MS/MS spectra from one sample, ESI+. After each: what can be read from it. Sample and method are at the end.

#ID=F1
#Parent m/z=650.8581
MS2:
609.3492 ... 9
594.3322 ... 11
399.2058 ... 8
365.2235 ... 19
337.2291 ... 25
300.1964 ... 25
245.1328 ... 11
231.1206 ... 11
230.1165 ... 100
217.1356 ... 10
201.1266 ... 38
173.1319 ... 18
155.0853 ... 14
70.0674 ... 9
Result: Fragments with one fitting formula: 173.1319 C13H17+, 155.0853 C12H11+. RT 4.6 min.

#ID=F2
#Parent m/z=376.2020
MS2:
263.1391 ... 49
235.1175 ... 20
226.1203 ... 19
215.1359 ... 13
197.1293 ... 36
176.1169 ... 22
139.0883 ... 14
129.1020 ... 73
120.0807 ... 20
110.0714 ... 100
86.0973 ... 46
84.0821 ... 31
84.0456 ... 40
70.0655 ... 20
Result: Fragments with one fitting formula: 120.0807 C8H10N+, 86.0973 C5H12N+, 70.0655 C4H8N+. Often a marker: 120.0807 (phenylalanine immonium), 86.0973 (leucine or isoleucine immonium), 70.0655 (proline immonium); isomers are possible. RT 3.7 min.

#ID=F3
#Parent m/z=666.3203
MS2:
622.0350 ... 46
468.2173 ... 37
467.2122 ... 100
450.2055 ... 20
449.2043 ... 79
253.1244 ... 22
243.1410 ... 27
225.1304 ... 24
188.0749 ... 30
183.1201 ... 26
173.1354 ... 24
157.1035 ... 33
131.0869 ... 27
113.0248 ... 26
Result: Unknown. RT 4.7 min.

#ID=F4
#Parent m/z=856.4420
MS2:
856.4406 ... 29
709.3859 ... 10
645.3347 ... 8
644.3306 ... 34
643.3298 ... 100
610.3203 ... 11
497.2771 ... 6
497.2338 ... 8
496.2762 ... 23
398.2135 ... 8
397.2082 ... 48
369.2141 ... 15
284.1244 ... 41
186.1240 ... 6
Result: Ion C37H62N9O14+, likely [M+H]+ of C37H61N9O14; structure open. Class: Carboxylic acids and derivatives. RT 3.6 min.
Peak formulas, by exact mass: 186.1240: C8H16N3O2+ | 856.4406: C37H62N9O14+ precursor
Possible structures for C37H61N9O14 [M+H]+ (probability): CCC(C)C(NC(=O)C(CCC(=O)O)NC(=O)CNC(=O)C1CCCN1C(=O)C(NC(=O)C(N)CC(N)=O)C(C)C)C(=O)NC(C(=O)NC(CCC(=O)O)C(=O)O)C(C)C (in silico) 0.07 | CC(C)CC(NC(=O)C(CCC(=O)O)NC(=O)CNC(=O)C1CCCN1C(=O)C(NC(=O)C(N)CC(N)=O)C(C)C)C(=O)NC(C(=O)NC(CCC(=O)O)C(=O)O)C(C)C (in silico) 0.04 | other 0.89

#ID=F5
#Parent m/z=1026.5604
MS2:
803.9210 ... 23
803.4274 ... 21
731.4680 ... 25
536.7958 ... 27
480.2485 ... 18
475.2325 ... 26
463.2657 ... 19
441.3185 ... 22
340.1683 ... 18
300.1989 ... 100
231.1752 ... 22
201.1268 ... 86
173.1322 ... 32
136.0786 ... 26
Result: Fragments with one fitting formula: 173.1322 C13H17+. RT 5.3 min.

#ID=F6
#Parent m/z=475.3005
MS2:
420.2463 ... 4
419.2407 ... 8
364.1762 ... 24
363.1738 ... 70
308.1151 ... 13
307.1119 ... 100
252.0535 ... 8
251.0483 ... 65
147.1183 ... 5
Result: Ion C28H44O4P+, likely [M+H]+ of C28H43O4P; structure open. RT 8.4 min.

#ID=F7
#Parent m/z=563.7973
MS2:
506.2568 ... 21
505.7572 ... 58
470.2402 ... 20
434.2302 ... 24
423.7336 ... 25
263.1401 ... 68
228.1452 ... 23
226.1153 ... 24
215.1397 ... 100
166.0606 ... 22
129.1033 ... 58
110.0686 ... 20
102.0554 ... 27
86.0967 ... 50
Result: Fragments with one fitting formula: 102.0554 C4H8NO2+, 86.0967 C5H12N+. Often a marker: 86.0967 (leucine or isoleucine immonium); isomers are possible. RT 3.7 min.

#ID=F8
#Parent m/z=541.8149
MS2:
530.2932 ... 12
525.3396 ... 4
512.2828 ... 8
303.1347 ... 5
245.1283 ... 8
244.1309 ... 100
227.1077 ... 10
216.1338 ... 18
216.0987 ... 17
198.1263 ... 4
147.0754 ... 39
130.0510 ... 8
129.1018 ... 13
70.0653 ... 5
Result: Fragments with one fitting formula: 147.0754 C5H11N2O3+, 70.0653 C4H8N+. RT 3.5 min.

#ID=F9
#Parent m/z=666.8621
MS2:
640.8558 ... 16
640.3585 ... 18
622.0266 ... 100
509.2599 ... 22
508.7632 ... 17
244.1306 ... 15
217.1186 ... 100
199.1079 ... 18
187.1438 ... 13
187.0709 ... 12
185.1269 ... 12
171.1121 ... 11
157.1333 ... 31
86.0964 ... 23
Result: Fragments with one fitting formula: 86.0964 C5H12N+. Often a marker: 86.0964 (leucine or isoleucine immonium); isomers are possible. RT 3.8 min.

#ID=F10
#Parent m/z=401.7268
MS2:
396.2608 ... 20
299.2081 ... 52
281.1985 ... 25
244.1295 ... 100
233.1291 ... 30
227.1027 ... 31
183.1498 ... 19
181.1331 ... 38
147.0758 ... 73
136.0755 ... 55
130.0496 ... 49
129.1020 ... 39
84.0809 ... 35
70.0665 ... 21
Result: Fragments with one fitting formula: 147.0758 C5H11N2O3+, 130.0496 C5H8NO3+, 84.0809 C5H10N+. Often a marker: 84.0809 (lysine or pipecolate immonium); isomers are possible. RT 2.9 min.

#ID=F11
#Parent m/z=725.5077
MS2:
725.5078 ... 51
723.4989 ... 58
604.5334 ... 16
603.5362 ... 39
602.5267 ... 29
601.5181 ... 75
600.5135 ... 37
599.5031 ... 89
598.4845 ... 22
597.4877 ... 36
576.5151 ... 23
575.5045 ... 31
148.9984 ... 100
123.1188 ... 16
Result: Ion formula probably C41H74O8P+. This scan alone may not settle the call. RT 10.2 min.
Peak formulas, by exact mass: 575.5045: C37H67O4+ | 599.5031: C39H67O4+ | 600.5135: C39H68O4+• | 601.5181: C39H69O4+ | 602.5267: C39H70O4+• | 603.5362: C39H71O4+ | 725.5078: C41H74O8P+ precursor

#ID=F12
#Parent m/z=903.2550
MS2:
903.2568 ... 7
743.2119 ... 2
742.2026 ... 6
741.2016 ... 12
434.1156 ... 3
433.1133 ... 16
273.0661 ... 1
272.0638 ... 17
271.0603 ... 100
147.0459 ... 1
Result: Ion C42H47O22+, likely [M]+ of C42H47O22; structure open. Class: Flavonoids. RT 3.9 min.
Peak formulas, by exact mass: 271.0603: C15H11O5+ | 433.1133: C21H21O10+ | 741.2016: C36H37O17+ | 903.2568: C42H47O22+ precursor
Possible structures (probability): O=C(C=Cc1ccc(O)cc1)OCC1OC(Oc2cc3c(OC4OC(CO)C(O)C(O)C4O)cc(=O)cc-3oc2-c2ccc(O)cc2)C(OC2OC(CO)C(O)C(O)C2O)C(O)C1O as [M+H]+ 0.05 | O=C(C=Cc1ccc(O)cc1)OCC1OC(OC2C(Oc3cc4c(OC5OC(CO)C(O)C(O)C5O)cc(O)cc4[o+]c3-c3ccc(O)cc3)OC(CO)C(O)C2O)C(O)C(O)C1O as [M]+ 0.05 | other 0.90

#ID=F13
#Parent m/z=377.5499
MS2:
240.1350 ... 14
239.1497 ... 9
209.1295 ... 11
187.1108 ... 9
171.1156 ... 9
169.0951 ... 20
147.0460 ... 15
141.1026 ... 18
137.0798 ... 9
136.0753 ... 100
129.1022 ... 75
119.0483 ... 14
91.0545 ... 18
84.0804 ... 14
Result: Fragments with one fitting formula: 141.1026 C7H13N2O+, 91.0545 C7H7+, 84.0804 C5H10N+. Often a marker: 91.0545 (benzyl or tropylium); isomers are possible. RT 3.0 min.

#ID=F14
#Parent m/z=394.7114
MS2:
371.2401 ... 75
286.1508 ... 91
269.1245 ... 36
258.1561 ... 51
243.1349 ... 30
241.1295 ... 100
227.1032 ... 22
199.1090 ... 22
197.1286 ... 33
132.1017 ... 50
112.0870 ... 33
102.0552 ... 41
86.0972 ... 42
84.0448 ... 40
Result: Fragments with one fitting formula: 102.0552 C4H8NO2+, 86.0972 C5H12N+, 84.0448 C4H6NO+. Often a marker: 86.0972 (leucine or isoleucine immonium), 84.0448 (glutamate or glutamine fragment); isomers are possible. RT 3.4 min.

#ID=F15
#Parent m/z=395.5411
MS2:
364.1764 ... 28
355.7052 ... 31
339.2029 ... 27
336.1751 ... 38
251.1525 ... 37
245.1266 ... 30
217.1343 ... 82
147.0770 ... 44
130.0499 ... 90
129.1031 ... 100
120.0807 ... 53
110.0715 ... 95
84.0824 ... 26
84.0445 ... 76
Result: Fragments with one fitting formula: 130.0499 C5H8NO3+, 129.1031 C6H13N2O+, 120.0807 C8H10N+, 84.0445 C4H6NO+. Often a marker: 120.0807 (phenylalanine immonium), 84.0445 (glutamate or glutamine fragment); isomers are possible. RT 3.2 min.

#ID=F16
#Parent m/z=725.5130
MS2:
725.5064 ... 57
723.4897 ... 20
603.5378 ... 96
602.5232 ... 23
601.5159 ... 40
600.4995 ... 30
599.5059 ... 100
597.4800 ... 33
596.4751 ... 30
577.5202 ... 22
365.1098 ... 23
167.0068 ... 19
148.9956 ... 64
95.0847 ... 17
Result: Ion C41H74O8P+, likely [M+H]+ of C41H73O8P; structure open. This scan alone may not settle the call. RT 9.7 min.
Peak formulas, by exact mass: 95.0847: C7H11+ | 577.5202: C37H69O4+ | 599.5059: C39H67O4+ | 601.5159: C39H69O4+ | 602.5232: C39H70O4+• | 603.5378: C39H71O4+ | 725.5064: C41H74O8P+ precursor
Possible structures for C41H73O8P [M+H]+ (probability): CCCCCC=CCC=CCCCCCCCC(=O)OCC(COP(=O)(O)OCC)OC(=O)CCCCCCCC=CCC=CCCCCC 0.30 | CCC=CCC=CCC=CCCCCCCCCCC(=O)OC(COC(=O)CCCCCCCC=CCCCCCC)COP(=O)(O)OCC 0.07 | other 0.63

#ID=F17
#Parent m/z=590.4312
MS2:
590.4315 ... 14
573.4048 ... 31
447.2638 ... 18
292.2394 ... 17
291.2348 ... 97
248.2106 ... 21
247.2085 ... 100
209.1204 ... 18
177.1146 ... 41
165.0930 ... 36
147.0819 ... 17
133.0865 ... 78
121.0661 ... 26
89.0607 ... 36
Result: Losses from the precursor: NH3 to 573.4048. Fragments with one fitting formula: 133.0865 C6H13O3+, 89.0607 C4H9O2+. Often a marker: 133.0865 (polyethylene glycol unit), 89.0607 (polyethylene glycol unit); isomers are possible. RT 7.7 min.

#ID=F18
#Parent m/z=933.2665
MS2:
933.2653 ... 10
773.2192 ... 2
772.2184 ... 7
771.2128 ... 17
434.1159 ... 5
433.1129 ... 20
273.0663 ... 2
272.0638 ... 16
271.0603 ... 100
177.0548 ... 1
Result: Ion C43H49O23+, likely [M]+ of C43H49O23; structure open. RT 3.8 min.
Peak formulas, by exact mass: 271.0603: C15H11O5+ | 433.1129: C21H21O10+ | 771.2128: C37H39O18+ | 933.2653: C43H49O23+ precursor
Possible structures (probability): COc1cc(C=CC(O)=[O+]CC2OC(OC3=Cc4c(cc(O)cc4OC4OC(CO)C(O)C(O)C4O)OC3=C3C=CC(=O)C=C3)C(OC3OC(CO)C(O)C(O)C3O)C(O)C2O)ccc1O as [M]+ 0.07 | COc1cc(C=CC(=O)OCC2OC(OC3C(Oc4cc5c(OC6OC(CO)C(O)C(O)C6O)cc(=O)cc-5oc4-c4ccc(O)cc4)OC(CO)C(O)C3O)C(O)C(O)C2O)ccc1O as [M+H]+ 0.04 | other 0.89

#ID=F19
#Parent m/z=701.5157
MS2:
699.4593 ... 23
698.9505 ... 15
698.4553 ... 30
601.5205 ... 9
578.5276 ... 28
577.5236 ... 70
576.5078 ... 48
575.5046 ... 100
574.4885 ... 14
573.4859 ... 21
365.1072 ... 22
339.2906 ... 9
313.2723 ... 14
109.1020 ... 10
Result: Tentatively CCCCCC=CCC=CCCCCCCCC(=O)OCC(COP(=O)(O)OCC)OC(=O)CCCCCCCCCCCCCCC or a related isomer (C39H73O8P, [M+H]+). Class: Glycerophospholipids. RT 10.2 min.
Peak formulas, by exact mass: 109.1020: C8H13+ | 313.2723: C19H37O3+ | 339.2906: C21H39O3+ | 573.4859: C37H65O4+ | 575.5046: C37H67O4+ | 601.5205: C39H69O4+ (H5O4P lost)
Possible structures for C39H73O8P [M+H]+ (probability): 1-palmitoyl-2-linoleoyl-glycero-3-phosphoethanol, CCCCCC=CCC=CCCCCCCCC(=O)OC(COC(=O)CCCCCCCCCCCCCCC)COP(=O)(O)OCC 0.30 | CCCCCC=CCC=CCCCCCCCC(=O)OCC(COP(=O)(O)OCC)OC(=O)CCCCCCCCCCCCCCC 0.14 | other 0.56

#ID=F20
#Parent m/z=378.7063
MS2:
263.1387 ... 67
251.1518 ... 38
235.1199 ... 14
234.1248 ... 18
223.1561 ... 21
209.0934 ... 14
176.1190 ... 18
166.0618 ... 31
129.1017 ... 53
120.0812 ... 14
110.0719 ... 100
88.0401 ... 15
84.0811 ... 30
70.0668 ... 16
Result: Fragments with one fitting formula: 120.0812 C8H10N+, 88.0401 C3H6NO2+, 84.0811 C5H10N+. Often a marker: 84.0811 (lysine or pipecolate immonium); isomers are possible. RT 3.2 min.

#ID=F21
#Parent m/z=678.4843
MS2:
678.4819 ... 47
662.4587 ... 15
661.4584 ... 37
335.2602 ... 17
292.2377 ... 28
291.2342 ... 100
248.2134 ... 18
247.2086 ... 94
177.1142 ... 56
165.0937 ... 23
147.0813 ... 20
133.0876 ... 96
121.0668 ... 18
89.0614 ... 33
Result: Losses from the precursor: NH3 to 661.4584. RT 7.6 min.

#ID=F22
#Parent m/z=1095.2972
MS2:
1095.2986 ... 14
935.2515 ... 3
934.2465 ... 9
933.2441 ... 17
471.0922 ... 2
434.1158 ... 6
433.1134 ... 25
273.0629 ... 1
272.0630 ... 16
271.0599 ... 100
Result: Ion C52H55O26+, likely [M]+ of C52H55O26; structure open. RT 4.0 min.
Peak formulas, by exact mass: 271.0599: C15H11O5+ | 433.1134: C21H21O10+ | 933.2441: C46H45O21+ | 1095.2986: C52H55O26+ precursor
Possible structures for C52H54O26 [M+H]+ (probability): COc1cc(C=CC(=O)OCC2OC(OC3C(Oc4cc5c(OC6OC(CO)C(O)C(O)C6O)cc(=O)cc-5oc4-c4ccc(O)cc4)OC(COC(=O)C=Cc4ccc(O)c(O)c4)C(O)C3O)C(O)C(O)C2O)ccc1O 0.06 | COc1cc(C=CC(=O)OCC2OC(Oc3cc4c(OC5OC(CO)C(O)C(O)C5O)cc(=O)cc-4oc3-c3ccc(O)cc3)C(OC3OC(COC(=O)C=Cc4ccc(O)c(O)c4)C(O)C(O)C3O)C(O)C2O)ccc1O 0.05 | other 0.89

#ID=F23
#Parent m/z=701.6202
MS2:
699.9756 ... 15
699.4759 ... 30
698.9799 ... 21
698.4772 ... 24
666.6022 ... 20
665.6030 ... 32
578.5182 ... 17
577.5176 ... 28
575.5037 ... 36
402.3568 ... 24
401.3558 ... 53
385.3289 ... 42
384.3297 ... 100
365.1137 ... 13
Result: Ion formula probably C44H81N2O4+. This scan alone may not settle the call. RT 9.6 min.

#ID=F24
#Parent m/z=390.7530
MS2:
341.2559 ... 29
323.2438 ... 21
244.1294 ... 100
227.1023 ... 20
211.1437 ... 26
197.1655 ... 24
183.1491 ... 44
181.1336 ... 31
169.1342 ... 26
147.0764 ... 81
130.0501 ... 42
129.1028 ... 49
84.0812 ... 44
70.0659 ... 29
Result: Fragments with one fitting formula: 169.1342 C9H17N2O+, 130.0501 C5H8NO3+, 129.1028 C6H13N2O+, 84.0812 C5H10N+, 70.0659 C4H8N+. Often a marker: 84.0812 (lysine or pipecolate immonium), 70.0659 (proline immonium); isomers are possible. RT 3.4 min.

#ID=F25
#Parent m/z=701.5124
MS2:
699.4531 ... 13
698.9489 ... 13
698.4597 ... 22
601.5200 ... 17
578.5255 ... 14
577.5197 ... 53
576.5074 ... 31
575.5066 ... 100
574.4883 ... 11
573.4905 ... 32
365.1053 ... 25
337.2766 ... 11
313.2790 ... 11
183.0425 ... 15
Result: Tentatively CCCCCC=CCC=CCCCCCCCC(=O)OCC(COP(=O)(O)OCC)OC(=O)CCCCCCCCCCCCCCC or a related isomer (C39H73O8P, [M+H]+). Class: Glycerophospholipids. RT 10.2 min.
Peak formulas, by exact mass: 183.0425: C5H12O5P+ | 573.4905: C37H65O4+ | 575.5066: C37H67O4+ | 577.5197: C37H69O4+ | 601.5200: C39H69O4+ (H5O4P lost)
Possible structures for C39H73O8P [M+H]+ (probability): 1-palmitoyl-2-linoleoyl-glycero-3-phosphoethanol, CCCCCC=CCC=CCCCCCCCC(=O)OC(COC(=O)CCCCCCCCCCCCCCC)COP(=O)(O)OCC 0.30 | CCCCCC=CCC=CCCCCCCCC(=O)OCC(COP(=O)(O)OCC)OC(=O)CCCCCCCCCCCCCCC 0.14 | other 0.56

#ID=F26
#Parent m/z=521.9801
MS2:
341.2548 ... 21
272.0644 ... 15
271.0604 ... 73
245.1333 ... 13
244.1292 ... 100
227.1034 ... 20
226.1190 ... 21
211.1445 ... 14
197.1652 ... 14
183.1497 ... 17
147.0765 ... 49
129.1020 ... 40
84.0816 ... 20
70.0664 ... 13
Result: Fragments with one fitting formula: 84.0816 C5H10N+. Often a marker: 84.0816 (lysine or pipecolate immonium); isomers are possible. RT 3.6 min.

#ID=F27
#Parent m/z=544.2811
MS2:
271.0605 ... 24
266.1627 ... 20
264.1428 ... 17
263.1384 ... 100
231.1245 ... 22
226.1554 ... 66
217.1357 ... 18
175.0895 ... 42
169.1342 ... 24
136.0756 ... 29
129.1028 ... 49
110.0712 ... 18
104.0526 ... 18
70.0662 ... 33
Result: Fragments with one fitting formula: 169.1342 C9H17N2O+, 129.1028 C6H13N2O+. RT 4.0 min.

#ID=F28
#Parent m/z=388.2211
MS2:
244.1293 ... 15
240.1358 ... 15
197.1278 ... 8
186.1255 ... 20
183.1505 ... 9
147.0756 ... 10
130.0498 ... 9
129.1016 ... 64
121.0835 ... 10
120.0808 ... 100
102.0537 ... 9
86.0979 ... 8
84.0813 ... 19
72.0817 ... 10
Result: Fragments with one fitting formula: 147.0756 C5H11N2O3+, 130.0498 C5H8NO3+, 120.0808 C8H10N+, 84.0813 C5H10N+, 72.0817 C4H10N+. Often a marker: 120.0808 (phenylalanine immonium), 84.0813 (lysine or pipecolate immonium); isomers are possible. RT 3.4 min.

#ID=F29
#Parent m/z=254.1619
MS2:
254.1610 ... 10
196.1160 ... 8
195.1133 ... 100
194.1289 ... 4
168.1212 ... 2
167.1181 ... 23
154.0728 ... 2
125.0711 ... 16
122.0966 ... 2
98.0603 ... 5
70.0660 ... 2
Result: Tentatively Verpacamide A, NC(N)=NCCCC1NC(=O)C2CCCN2C1=O or a related isomer (C11H19N5O2, [M+H]+). Class: Carboxylic acids and derivatives. RT 0.4 min.
Peak formulas, by exact mass: 98.0603: C5H8NO+ | 125.0711: C6H9N2O+ | 167.1181: C9H15N2O+ (C2H5N3O lost) | 195.1133: C10H15N2O2+ (CH5N3 lost) | 254.1610: C11H20N5O2+ precursor
Possible structures for C11H19N5O2 [M+H]+ (probability): Verpacamide A, NC(N)=NCCCC1NC(=O)C2CCCN2C1=O 0.68 | other 0.32

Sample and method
Source given for the study: food metagenome
MS platform: maXis
Study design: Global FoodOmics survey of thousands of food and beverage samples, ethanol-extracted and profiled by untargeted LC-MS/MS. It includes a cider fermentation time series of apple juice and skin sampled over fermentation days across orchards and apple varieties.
Extract: ethanol-water
Method: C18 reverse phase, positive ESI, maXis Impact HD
Material: food
Data set: GFOP - Food - Plate1-26;28
